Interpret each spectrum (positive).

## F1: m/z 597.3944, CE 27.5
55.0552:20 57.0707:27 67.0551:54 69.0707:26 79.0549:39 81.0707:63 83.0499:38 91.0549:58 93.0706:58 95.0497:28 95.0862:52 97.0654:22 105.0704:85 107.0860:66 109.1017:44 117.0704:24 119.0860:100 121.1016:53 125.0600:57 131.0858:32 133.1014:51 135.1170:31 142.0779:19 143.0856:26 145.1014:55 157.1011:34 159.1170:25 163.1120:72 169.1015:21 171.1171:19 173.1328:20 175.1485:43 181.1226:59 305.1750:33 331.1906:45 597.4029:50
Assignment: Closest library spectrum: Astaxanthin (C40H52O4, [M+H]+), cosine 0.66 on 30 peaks; too weak to name it. Ranked ion formulas (unconfirmed): C40H53O4+ (95% of fragment height). The first would be C40H52O4 as [M+H]+. Under C40H53O4+: main product ions: 331.1906 C20H27O4+, 305.1750 C18H25O4+, 181.1226 C11H17O2+, 175.1485 C13H19+, 173.1328 C13H17+, 171.1171 C13H15+, 169.1015 C13H13+, 163.1120 C11H15O+, 159.1170 C12H15+, 157.1011 C12H13+, 145.1014 C11H13+, 143.0856 C11H11+, 135.1170 C10H15+, 133.1014 C10H13+, 131.0858 C10H11+, 125.0600 C7H9O2+, 121.1016 C9H13+, 119.0860 C9H11+, 117.0704 C9H9+, 109.1017 C8H13+, 107.0860 C8H11+, 105.0704 C8H9+, 97.0654 C6H9O+, 95.0862 C7H11+, 95.0497 C6H7O+, 93.0706 C7H9+, 91.0549 C7H7+, 83.0499 C5H7O+, 81.0707 C6H9+, 79.0549 C6H7+, 69.0707 C5H9+, 67.0551 C5H7+, 57.0707 C4H9+, 55.0552 C4H7+.

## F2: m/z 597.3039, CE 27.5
53.0395:3 55.0552:18[C4H7+] 57.0344:5[C3H5O+] 57.0707:4 67.0552:30[C5H7+] 69.0707:16[C5H9+] 79.0550:15[C6H7+] 81.0343:10[C5H5O+] 81.0707:33[C6H9+] 83.0863:9[C6H11+] 85.0656:3 91.0549:16[C7H7+] 93.0705:14[C7H9+] 95.0497:4[C6H7O+] 95.0861:27[C7H11+] 97.0652:4 97.1015:3 98.9847:26[H4O4P+] 105.0704:11[C8H9+] 107.0860:9[C8H11+] 109.0289:8[C6H5O2+] 109.1019:11[C8H13+] 117.0707:3 119.0863:8[C9H11+] 121.1015:10[C9H13+] 133.1012:7[C10H13+] 135.1168:3 145.1012:5[C11H13+] 155.0104:4 157.1014:3 167.1070:3 261.0372:7[C6H14O9P+] 337.2740:100[C21H37O3+]
Assignment: Tentatively the lipid LPI 18:2 (C27H49O12P, [M+H]+).

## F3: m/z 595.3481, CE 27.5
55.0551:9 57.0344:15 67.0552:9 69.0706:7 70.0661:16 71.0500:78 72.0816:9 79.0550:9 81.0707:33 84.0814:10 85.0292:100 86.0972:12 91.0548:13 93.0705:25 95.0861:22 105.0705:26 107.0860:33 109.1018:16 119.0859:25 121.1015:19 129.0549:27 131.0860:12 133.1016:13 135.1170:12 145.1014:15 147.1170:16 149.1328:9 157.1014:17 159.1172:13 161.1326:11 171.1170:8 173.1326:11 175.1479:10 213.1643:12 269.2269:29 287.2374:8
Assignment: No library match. No confident formula. Small ions: 173.1326 C13H17+, 171.1170 C13H15+, 161.1326 C12H17+, 159.1172 C12H15+, 157.1014 C12H13+, 149.1328 C11H17+, 147.1170 C11H15+, 145.1014 C11H13+, 135.1170 C10H15+, 133.1016 C10H13+, 131.0860 C10H11+, 129.0549 C6H9O3+, 121.1015 C9H13+, 119.0859 C9H11+, 109.1018 C8H13+, 107.0860 C8H11+, 105.0705 C8H9+, 95.0861 C7H11+, 93.0705 C7H9+, 91.0548 C7H7+, 86.0972 C5H12N+, 85.0292 C4H5O2+, 84.0814 C5H10N+, 81.0707 C6H9+, 79.0550 C6H7+, 69.0706 C5H9+.

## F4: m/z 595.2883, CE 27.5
53.0394:3 55.0552:8[C4H7+] 57.0345:9[C3H5O+] 67.0551:39[C5H7+] 69.0707:7[C5H9+] 79.0550:20[C6H7+] 81.0342:12[C5H5O+] 81.0706:32[C6H9+] 83.0862:3 91.0548:12[C7H7+] 93.0705:22[C7H9+] 95.0861:28[C7H11+] 98.9847:27[H4O4P+] 105.0703:8[C8H9+] 107.0861:10[C8H11+] 109.0288:10[C6H5O2+] 109.1016:10[C8H13+] 119.0858:6[C9H11+] 121.1017:8[C9H13+] 123.1171:4[C9H15+] 131.0855:5[C10H11+] 133.1015:4 135.1170:7[C10H15+] 261.0378:8[C6H14O9P+] 261.2213:4 335.2581:100[C21H35O3+]
Assignment: Tentatively the lipid LPI 18:3 (C27H47O12P, [M+H]+).

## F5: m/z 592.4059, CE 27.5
55.0552:5[C4H7+] 56.0503:4 59.0500:3 60.0454:5[C2H6NO+] 67.0552:19[C5H7+] 69.0343:6[C4H5O+] 69.0709:4[C5H9+] 71.0866:4 79.0548:12[C6H7+] 81.0706:16[C6H9+] 82.0659:4[C5H8N+] 85.0293:4 85.0654:4 87.0446:4 91.0549:9[C7H7+] 93.0705:24[C7H9+] 94.0655:12[C6H8N+] 95.0499:4 95.0862:25[C7H11+] 97.0651:6[C6H9O+] 105.0703:14[C8H9+] 107.0861:5[C8H11+] 110.0966:8[C7H12N+] 111.0808:14[C7H11O+] 114.1453:4 122.0968:36[C8H12N+] 123.0809:29[C8H11O+] 128.1071:38[C7H14NO+] 140.1071:100[C8H14NO+] 141.0911:10[C8H13O2+] 158.1177:6[C8H16NO2+] 184.0724:5 272.2587:6[C16H34NO2+] 382.3325:7[C23H44NO3+] 394.3324:19[C24H44NO3+] 412.3422:54[C24H46NO4+]
Assignment: Probably HexCer 24:1;O4, C30H57NO10, as [M+H]+.

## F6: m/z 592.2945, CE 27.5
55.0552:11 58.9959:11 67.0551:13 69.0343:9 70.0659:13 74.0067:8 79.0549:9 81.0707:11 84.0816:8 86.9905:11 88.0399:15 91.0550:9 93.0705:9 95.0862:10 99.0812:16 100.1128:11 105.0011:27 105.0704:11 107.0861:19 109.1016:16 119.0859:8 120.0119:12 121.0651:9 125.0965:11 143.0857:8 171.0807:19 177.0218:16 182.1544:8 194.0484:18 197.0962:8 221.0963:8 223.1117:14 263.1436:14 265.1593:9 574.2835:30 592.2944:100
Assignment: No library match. Ranked ion formulas (unconfirmed): C31H46NO8S+ (78% of fragment height). Under C31H46NO8S+: peaks explained: 574.2835 C31H44NO7S+, 265.1593 C19H21O+, 263.1436 C19H19O+, 223.1117 C16H15O+, 221.0963 C16H13O+, 197.0962 C14H13O+, 194.0484 C6H12NO4S+, 182.1544 C11H20NO+, 177.0218 C6H9O4S+, 171.0807 C12H11O+, 143.0857 C11H11+, 125.0965 C8H13O+, 121.0651 C8H9O+, 120.0119 C3H6NO2S+, 119.0859 C9H11+, 109.1016 C8H13+, 107.0861 C8H11+, 105.0704 C8H9+, 105.0011 C3H5O2S+, 100.1128 C6H14N+, 99.0812 C6H11O+, 95.0862 C7H11+, 93.0705 C7H9+, 91.0550 C7H7+, 88.0399 C3H6NO2+, 86.9905 C3H3OS+, 84.0816 C5H10N+, 81.0707 C6H9+, 79.0549 C6H7+, 74.0067 C2H4NS+, 70.0659 C4H8N+, 69.0343 C4H5O+, 67.0551 C5H7+, 58.9959 C2H3S+, 55.0552 C4H7+.

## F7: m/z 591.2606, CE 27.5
67.0551:1 81.0706:1[C6H9+] 401.1762:1 414.1839:1 415.1920:5 416.1982:2 428.2036:1 429.2090:7[C29H25N4+] 430.2169:5[C31H28NO+] 431.2255:2 433.2418:1 443.2310:3 444.2364:6 445.2434:5 448.2623:1 457.1985:1 458.2480:1 459.2116:2 459.2565:4[C31H31N4+] 472.2264:3 473.2349:5 474.2437:3[C33H32NO2+] 475.2572:1 485.2380:2 486.2413:1 487.2496:21 488.2533:1 489.2306:2[C31H29N4O2+] 503.2508:3 515.2463:1[C33H31N4O2+ (C2H4O3 lost)] 517.2220:1 518.2330:1 531.2396:14[C33H31N4O3+ (C2H4O2 lost)] 532.2455:5 591.2605:100[precursor]
Assignment: Tentative composition C35H35N4O5+.
Structure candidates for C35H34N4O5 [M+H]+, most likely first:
C=CC1=C(C)C2=NC1=CC1=NC(=Cc3[nH]c(c(=C(O)CC(=O)OC)c3C)=CC3=NC(=C2)C(C)=C3CCC(=O)O)C(C=C)=C1C 0.07
C=Cc1c(C)c2cc3nc(c4c5nc(cc6[nH]c(cc1[nH]2)c(C)c6CC)C(C)=C5C(=O)OC(=O)C4)C1(CC1CC(=O)O)C3C 0.05
other 0.88

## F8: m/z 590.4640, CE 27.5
55.0550:12[C4H7+] 57.0343:14[C3H5O+] 57.0708:36[C4H9+] 67.0551:38[C5H7+] 69.0706:14[C5H9+] 71.0864:41[C5H11+] 79.0549:20[C6H7+] 81.0343:45[C5H5O+] 81.0707:35[C6H9+] 83.0863:19[C6H11+] 85.1018:18[C6H13+] 91.0549:25[C7H7+] 93.0704:21[C7H9+] 95.0497:15[C6H7O+] 95.0861:35[C7H11+] 105.0704:21[C8H9+] 107.0859:8[C8H11+] 109.1015:14[C8H13+] 119.0856:14[C9H11+] 121.1013:10[C9H13+] 133.1012:11[C10H13+] 145.1006:8 147.1169:14[C11H15+] 157.1016:10[C12H13+] 161.1323:9[C12H17+] 193.1230:19[C12H17O2+] 241.1946:7 259.2058:10[C18H27O+] 260.2094:10 267.1590:83[C15H23O4+] 277.2163:14[C18H29O2+] 313.2735:100 314.2771:15 333.2434:8 334.2462:9 505.3897:65[C31H53O5+ (CH11NO3 lost)]
Assignment: Ion C32H64NO8+, likely [M+NH4]+ of C32H60O8; structure open.

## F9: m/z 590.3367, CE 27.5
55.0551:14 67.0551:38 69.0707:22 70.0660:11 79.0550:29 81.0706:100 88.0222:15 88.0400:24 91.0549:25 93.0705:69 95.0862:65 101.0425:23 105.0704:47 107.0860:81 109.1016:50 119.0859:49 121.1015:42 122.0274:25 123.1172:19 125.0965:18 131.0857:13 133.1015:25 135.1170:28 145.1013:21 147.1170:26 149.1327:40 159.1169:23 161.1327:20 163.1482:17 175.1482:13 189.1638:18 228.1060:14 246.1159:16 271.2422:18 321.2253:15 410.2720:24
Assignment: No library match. No confident formula. Small ions: 163.1482 C12H19+, 161.1327 C12H17+, 159.1169 C12H15+, 149.1327 C11H17+, 147.1170 C11H15+, 145.1013 C11H13+, 135.1170 C10H15+, 133.1015 C10H13+, 131.0857 C10H11+, 125.0965 C8H13O+, 123.1172 C9H15+, 121.1015 C9H13+, 119.0859 C9H11+, 109.1016 C8H13+, 107.0860 C8H11+, 105.0704 C8H9+, 95.0862 C7H11+, 93.0705 C7H9+, 91.0549 C7H7+, 88.0400 C3H6NO2+, 81.0706 C6H9+, 79.0550 C6H7+. Commonly read as 91.0549 (benzyl or tropylium), though other structures fit.

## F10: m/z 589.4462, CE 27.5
55.0187:6[C3H3O+] 55.0551:9[C4H7+] 57.0708:17[C4H9+] 67.0551:17[C5H7+] 69.0707:8[C5H9+] 71.0864:14[C5H11+] 79.0549:9[C6H7+] 81.0706:44[C6H9+] 83.0861:5[C6H11+] 85.1019:5[C6H13+] 91.0549:6[C7H7+] 93.0704:7[C7H9+] 95.0861:17[C7H11+] 105.0705:6[C8H9+] 107.0861:7[C8H11+] 109.0652:12[C7H9O+] 109.1016:8[C8H13+] 111.0445:16[C6H7O2+] 119.0858:6[C9H11+] 121.1015:5[C9H13+] 125.0600:5[C7H9O2+] 133.1014:7[C10H13+] 135.1171:6[C10H15+] 137.0599:100[C8H9O2+] 147.1170:8[C11H15+] 161.0963:7[C11H13O+] 161.1328:4[C12H17+] 163.1120:5[C11H15O+] 175.1121:6[C12H15O+] 203.1798:8[C15H23+] 231.1745:9[C16H23O+] 249.1850:12[C16H25O2+] 277.1802:73[C17H25O3+] 277.2140:5 295.1909:10[C17H27O4+] 589.4445:32[precursor]
Assignment: Tentative composition C36H61O6+.

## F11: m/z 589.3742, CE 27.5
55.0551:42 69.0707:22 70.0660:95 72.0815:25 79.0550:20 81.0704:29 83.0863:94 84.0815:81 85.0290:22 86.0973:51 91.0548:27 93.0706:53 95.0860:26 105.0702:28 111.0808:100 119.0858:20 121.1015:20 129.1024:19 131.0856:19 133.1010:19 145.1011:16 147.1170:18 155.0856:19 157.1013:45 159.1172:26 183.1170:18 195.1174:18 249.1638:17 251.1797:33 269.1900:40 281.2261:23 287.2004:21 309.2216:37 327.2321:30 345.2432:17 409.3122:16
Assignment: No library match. No confident formula. Mass differences fit C6H12O6 to 409.3122. Small ions: 159.1172 C12H15+, 157.1013 C12H13+, 155.0856 C12H11+, 147.1170 C11H15+, 145.1011 C11H13+, 131.0856 C10H11+, 129.1024 C6H13N2O+, 121.1015 C9H13+, 119.0858 C9H11+, 111.0808 C7H11O+, 105.0702 C8H9+, 95.0860 C7H11+, 93.0706 C7H9+, 91.0548 C7H7+, 86.0973 C5H12N+, 85.0290 C4H5O2+, 84.0815 C5H10N+, 83.0863 C6H11+, 81.0704 C6H9+, 79.0550 C6H7+, 72.0815 C4H10N+. Commonly read as 91.0548 (benzyl or tropylium), 86.0973 (leucine or isoleucine immonium), 84.0815 (lysine or pipecolate immonium), though other structures fit.

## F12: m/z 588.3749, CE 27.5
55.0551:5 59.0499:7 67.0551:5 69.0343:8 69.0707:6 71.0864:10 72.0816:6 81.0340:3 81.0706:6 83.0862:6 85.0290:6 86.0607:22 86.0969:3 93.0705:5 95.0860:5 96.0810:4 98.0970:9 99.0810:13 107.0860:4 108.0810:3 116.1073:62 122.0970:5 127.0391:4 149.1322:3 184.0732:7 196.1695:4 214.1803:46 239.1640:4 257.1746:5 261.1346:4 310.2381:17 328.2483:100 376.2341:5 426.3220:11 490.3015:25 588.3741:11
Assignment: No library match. Ranked ion formulas (unconfirmed): C30H54NO10+ (86% of fragment height). Under C30H54NO10+: peaks explained: 490.3015 C24H44NO9+, 426.3220 C24H44NO5+, 376.2341 C18H34NO7+, 328.2483 C18H34NO4+, 310.2381 C18H32NO3+, 261.1346 C12H21O6+, 257.1746 C14H25O4+, 214.1803 C12H24NO2+, 127.0391 C6H7O3+, 122.0970 C8H12N+, 116.1073 C6H14NO+, 99.0810 C6H11O+, 98.0970 C6H12N+, 95.0860 C7H11+, 93.0705 C7H9+, 86.0607 C4H8NO+, 85.0290 C4H5O2+, 83.0862 C6H11+, 81.0706 C6H9+, 72.0816 C4H10N+, 71.0864 C5H11+, 69.0707 C5H9+, 69.0343 C4H5O+, 67.0551 C5H7+, 59.0499 C3H7O+, 55.0551 C4H7+. Mass differences fit C6H10O5 to 426.3220.

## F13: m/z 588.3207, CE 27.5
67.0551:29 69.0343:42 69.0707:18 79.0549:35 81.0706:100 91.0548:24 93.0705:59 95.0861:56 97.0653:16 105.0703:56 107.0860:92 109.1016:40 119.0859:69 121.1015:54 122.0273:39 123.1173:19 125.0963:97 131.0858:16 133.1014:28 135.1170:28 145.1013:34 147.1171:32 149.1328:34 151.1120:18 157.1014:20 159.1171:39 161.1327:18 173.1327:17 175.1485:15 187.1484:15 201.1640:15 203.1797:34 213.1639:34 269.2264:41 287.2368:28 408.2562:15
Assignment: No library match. Ranked ion formulas (unconfirmed): C29H50NO9S+ (92% of fragment height). Small ions: 173.1327 C13H17+, 161.1327 C12H17+, 159.1171 C12H15+, 157.1014 C12H13+, 151.1120 C10H15O+, 149.1328 C11H17+, 147.1171 C11H15+, 145.1013 C11H13+, 135.1170 C10H15+, 133.1014 C10H13+, 131.0858 C10H11+, 125.0963 C8H13O+, 123.1173 C9H15+, 121.1015 C9H13+, 119.0859 C9H11+, 109.1016 C8H13+, 107.0860 C8H11+, 105.0703 C8H9+, 97.0653 C6H9O+, 95.0861 C7H11+, 93.0705 C7H9+, 91.0548 C7H7+, 81.0706 C6H9+, 79.0549 C6H7+. Commonly read as 91.0548 (benzyl or tropylium), though other structures fit.

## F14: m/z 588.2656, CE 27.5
69.0707:24[C5H9+] 70.0660:36[C4H8N+] 72.0815:18[C4H10N+] 79.0549:16[C6H7+] 81.0342:19[C5H5O+] 83.0498:62[C5H7O+] 84.0451:13[C4H6NO+] 84.0815:18[C5H10N+] 86.0972:23[C5H12N+] 91.0549:20[C7H7+] 95.0496:25[C6H7O+] 97.0653:41[C6H9O+] 105.0704:47[C8H9+] 107.0861:16[C8H11+] 109.0653:14[C7H9O+] 112.0397:32[C5H6NO2+] 114.0554:15[C5H8NO2+] 121.0651:31[C8H9O+] 122.0603:12[C7H8NO+] 123.0444:20[C7H7O2+] 125.0600:75[C7H9O2+] 131.0856:14[C10H11+] 140.0707:75[C7H10NO2+] 143.0705:35[C7H11O3+] 145.1013:79[C11H13+] 158.0818:50[C7H12NO3+] 159.1167:25[C12H15+] 163.1116:14[C11H15O+] 173.0965:45[C12H13O+] 176.0919:100[C7H14NO4+] 187.1120:47[C13H15O+] 191.1067:18[C12H15O2+] 205.1222:30[C13H17O2+] 215.1066:43[C14H15O2+] 233.1174:26[C14H17O3+] 588.2644:78[precursor]
Assignment: Tentative composition C27H42NO13+.

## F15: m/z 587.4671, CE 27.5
55.0552:24[C4H7+] 57.0344:6[C3H5O+] 57.0708:11[C4H9+] 67.0551:55[C5H7+] 69.0707:29[C5H9+] 71.0865:9[C5H11+] 79.0550:36[C6H7+] 81.0706:61[C6H9+] 83.0862:17[C6H11+] 91.0549:31[C7H7+] 93.0705:40[C7H9+] 95.0862:50[C7H11+] 97.1017:9[C7H13+] 105.0704:28[C8H9+] 107.0860:25[C8H11+] 109.1017:23[C8H13+] 117.0702:9[C9H9+] 119.0859:26[C9H11+] 121.1015:20[C9H13+] 123.1174:9[C9H15+] 131.0857:15[C10H11+] 133.1014:19[C10H13+] 135.1170:16[C10H15+] 145.1013:18[C11H13+] 147.1170:12[C11H15+] 149.1329:9[C11H17+] 159.1172:12[C12H15+] 161.1329:10[C12H17+] 173.1325:8[C13H17+] 175.1488:8[C13H19+] 259.2057:7[C18H27O+] 261.2222:8[C18H29O+] 309.2425:9[C19H33O3+] 495.4203:9[C34H55O2+ (C3H8O3 lost)] 569.4576:12[C37H61O4+ (H2O lost)] 587.4673:100[precursor]
Assignment: Tentative composition C37H63O5+.

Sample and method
Study organism: Lycium chinense
Instrument: Q Exactive
Title: Reference metabolome of Lycium chinense, several tissues, redundant spectra removed
